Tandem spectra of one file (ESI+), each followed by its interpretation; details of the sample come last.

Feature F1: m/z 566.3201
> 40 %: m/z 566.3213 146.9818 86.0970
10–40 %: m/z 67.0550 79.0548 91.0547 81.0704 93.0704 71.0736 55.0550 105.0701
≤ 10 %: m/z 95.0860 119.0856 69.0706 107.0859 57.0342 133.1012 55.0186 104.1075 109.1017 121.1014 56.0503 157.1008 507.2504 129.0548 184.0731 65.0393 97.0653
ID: Tentatively the lipid LPC 20:4 (C28H50NO7P, [M+Na]+). Retention time: 594 s.
Assigned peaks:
  m/z 55.0186 C3H3O+
  m/z 55.0550 C4H7+
  m/z 56.0503 C3H6N+
  m/z 57.0342 C3H5O+
  m/z 65.0393 C5H5+
  m/z 67.0550 C5H7+
  m/z 69.0706 C5H9+
  m/z 79.0548 C6H7+
  m/z 81.0704 C6H9+
  m/z 86.0970 C5H12N+
  m/z 91.0547 C7H7+
  m/z 93.0704 C7H9+
  m/z 95.0860 C7H11+
  m/z 97.0653 C6H9O+
  m/z 104.1075 C5H14NO+
  m/z 105.0701 C8H9+
  m/z 107.0859 C8H11+
  m/z 109.1017 C8H13+
  m/z 119.0856 C9H11+
  m/z 121.1014 C9H13+
  m/z 129.0548 C6H9O3+
  m/z 133.1012 C10H13+
  m/z 146.9818 C2H5NaO4P+
  m/z 157.1008 C12H13+
  m/z 507.2504 C25H41NaO7P+ (C3H9N lost)
  m/z 566.3213 C28H50NNaO7P+ (precursor)

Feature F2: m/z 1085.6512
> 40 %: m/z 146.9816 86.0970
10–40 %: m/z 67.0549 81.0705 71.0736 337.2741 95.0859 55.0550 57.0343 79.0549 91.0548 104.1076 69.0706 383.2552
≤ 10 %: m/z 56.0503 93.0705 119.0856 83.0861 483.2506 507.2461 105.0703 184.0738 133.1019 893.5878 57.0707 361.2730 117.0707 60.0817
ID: No confident formula. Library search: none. Retention time: 595 s.

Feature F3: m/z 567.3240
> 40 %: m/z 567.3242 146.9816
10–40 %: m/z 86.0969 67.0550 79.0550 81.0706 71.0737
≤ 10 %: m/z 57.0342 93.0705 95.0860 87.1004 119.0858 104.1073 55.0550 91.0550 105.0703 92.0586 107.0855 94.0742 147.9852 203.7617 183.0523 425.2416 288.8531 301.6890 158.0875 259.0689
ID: No confident formula. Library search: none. Retention time: 596 s.

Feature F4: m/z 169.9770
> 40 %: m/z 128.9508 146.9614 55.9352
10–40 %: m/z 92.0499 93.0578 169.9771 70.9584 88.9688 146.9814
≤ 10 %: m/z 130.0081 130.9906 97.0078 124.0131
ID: Likely inorganic or metal-containing ion. Retention time: 597 s.

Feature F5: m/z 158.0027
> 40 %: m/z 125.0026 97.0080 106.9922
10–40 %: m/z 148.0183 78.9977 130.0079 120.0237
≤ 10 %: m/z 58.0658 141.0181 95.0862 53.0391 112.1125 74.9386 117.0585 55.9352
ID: Neutral losses: CO to 130.0079. No confident formula. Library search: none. Retention time: 598 s.

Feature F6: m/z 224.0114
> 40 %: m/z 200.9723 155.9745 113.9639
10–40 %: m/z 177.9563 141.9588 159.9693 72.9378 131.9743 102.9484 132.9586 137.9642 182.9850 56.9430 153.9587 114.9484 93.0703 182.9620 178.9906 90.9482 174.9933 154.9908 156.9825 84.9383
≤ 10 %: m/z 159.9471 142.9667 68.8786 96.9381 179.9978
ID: Likely inorganic or metal-containing ion. Retention time: 599 s.

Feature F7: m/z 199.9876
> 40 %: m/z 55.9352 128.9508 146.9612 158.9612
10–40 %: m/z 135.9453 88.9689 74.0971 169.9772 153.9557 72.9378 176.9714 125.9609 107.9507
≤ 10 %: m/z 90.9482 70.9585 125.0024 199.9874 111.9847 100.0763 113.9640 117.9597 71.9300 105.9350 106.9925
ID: Likely inorganic or metal-containing ion. Retention time: 599 s.

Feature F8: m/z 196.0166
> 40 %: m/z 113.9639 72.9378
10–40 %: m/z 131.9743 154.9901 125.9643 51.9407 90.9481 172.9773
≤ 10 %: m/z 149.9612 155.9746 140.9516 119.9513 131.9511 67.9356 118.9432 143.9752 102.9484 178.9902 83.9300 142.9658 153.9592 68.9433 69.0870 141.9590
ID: Likely inorganic or metal-containing ion. Retention time: 599 s.

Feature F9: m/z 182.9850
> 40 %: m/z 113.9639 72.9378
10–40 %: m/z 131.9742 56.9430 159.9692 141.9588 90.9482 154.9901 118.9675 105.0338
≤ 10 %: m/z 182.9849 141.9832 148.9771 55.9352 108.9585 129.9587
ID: Likely inorganic or metal-containing ion. Retention time: 599 s.

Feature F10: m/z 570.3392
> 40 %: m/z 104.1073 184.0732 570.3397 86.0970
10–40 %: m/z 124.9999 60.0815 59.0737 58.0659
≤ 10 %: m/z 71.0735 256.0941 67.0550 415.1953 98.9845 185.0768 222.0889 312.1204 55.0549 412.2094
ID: Tentative formulas, best first: C31H49NNaO7+ 0.26. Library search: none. Retention time: 601 s.

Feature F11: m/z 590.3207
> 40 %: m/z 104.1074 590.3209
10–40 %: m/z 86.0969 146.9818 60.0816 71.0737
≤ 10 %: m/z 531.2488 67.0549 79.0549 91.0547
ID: Tentatively the lipid LPC 22:6 (C30H50NO7P, [M+Na]+). Retention time: 602 s.
Assigned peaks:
  m/z 60.0816 C3H10N+
  m/z 67.0549 C5H7+
  m/z 79.0549 C6H7+
  m/z 86.0969 C5H12N+
  m/z 91.0547 C7H7+
  m/z 104.1074 C5H14NO+
  m/z 146.9818 C2H5NaO4P+
  m/z 531.2488 C27H41NaO7P+ (C3H9N lost)
  m/z 590.3209 C30H50NNaO7P+ (precursor)

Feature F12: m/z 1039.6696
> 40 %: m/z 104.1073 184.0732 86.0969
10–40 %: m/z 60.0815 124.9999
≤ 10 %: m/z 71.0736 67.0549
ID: Tentative composition C52H101N2O14P2+. Likely class: Glycerophospholipids. Retention time: 607 s.
Assigned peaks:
  m/z 60.0815 C3H10N+
  m/z 86.0969 C5H12N+
  m/z 104.1073 C5H14NO+
  m/z 124.9999 C2H6O4P+
  m/z 184.0732 C5H15NO4P+

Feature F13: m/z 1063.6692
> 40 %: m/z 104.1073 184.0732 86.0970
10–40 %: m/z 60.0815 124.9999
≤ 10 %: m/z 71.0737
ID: No confident formula. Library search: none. Retention time: 607 s.

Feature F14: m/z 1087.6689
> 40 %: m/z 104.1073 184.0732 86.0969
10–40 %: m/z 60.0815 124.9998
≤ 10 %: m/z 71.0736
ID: Likely the lipid LPC 20:4 (C28H50NO7P, [2M+H]+). Another ion of the same compound would help confirm this. Retention time: 607 s.
Assigned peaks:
  m/z 60.0815 C3H10N+
  m/z 86.0969 C5H12N+
  m/z 104.1073 C5H14NO+
  m/z 124.9998 C2H6O4P+
  m/z 184.0732 C5H15NO4P+

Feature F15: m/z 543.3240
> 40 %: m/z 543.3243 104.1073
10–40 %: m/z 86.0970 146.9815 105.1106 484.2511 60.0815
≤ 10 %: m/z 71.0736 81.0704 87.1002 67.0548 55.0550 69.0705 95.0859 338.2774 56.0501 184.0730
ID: Likely the lipid LPC 18:2 (C26H50NO7P, [M+Na]+). The selected precursor is its M+1 isotope peak. Retention time: 607 s.

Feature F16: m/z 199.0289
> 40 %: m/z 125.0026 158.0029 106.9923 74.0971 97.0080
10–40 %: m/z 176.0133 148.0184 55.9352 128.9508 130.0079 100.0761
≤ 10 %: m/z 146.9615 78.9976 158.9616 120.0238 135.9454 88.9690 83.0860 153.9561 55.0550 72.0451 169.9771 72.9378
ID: No confident formula. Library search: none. Retention time: 609 s.

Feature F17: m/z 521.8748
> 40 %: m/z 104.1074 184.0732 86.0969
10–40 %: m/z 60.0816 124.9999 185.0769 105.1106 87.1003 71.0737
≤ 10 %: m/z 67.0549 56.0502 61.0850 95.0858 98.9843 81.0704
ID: No confident formula. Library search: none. Retention time: 610 s.

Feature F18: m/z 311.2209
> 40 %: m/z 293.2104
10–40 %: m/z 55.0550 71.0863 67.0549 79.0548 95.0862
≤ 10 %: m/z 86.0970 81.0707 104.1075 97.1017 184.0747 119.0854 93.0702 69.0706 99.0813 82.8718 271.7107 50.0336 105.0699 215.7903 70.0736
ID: The ion is C18H31O4+. Retention time: 611 s.

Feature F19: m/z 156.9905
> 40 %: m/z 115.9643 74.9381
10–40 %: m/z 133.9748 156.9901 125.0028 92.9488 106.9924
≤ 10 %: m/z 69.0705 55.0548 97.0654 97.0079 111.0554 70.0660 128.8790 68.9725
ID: Likely inorganic or metal-containing ion. Retention time: 612 s.

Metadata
Organism or sample type: Mus musculus
Acquired on: Q Exactive
Preparation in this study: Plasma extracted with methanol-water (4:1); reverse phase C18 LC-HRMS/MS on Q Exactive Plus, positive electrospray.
This injection: treatment: prebiotic; health: healthy; extract: methanol-water (4:1); method: C18 positive, Q Exactive Plus; strain: C57Bl/6j; material: blood plasma
Study: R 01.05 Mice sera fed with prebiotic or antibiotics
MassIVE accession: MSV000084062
